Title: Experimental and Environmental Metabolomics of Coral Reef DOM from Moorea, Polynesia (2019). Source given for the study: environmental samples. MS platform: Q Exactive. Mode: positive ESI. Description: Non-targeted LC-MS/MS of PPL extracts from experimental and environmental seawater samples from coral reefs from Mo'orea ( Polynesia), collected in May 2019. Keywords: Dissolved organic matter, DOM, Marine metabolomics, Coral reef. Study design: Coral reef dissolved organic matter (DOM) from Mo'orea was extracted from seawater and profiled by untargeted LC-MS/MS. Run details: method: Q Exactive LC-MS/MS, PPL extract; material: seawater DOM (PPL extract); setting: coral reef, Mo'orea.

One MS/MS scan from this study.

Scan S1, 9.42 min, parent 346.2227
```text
98.9843 0.53
109.1013 0.19 C8H13+
114.0915 1.00
133.1011 0.22 C10H13+
177.0913 0.20 C11H13O2+
233.1903 0.33 C16H25O+
237.1111 0.20
269.1356 0.23
328.3001 0.40
329.1755 0.27
```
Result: Ion formula probably C17H32NO6+.
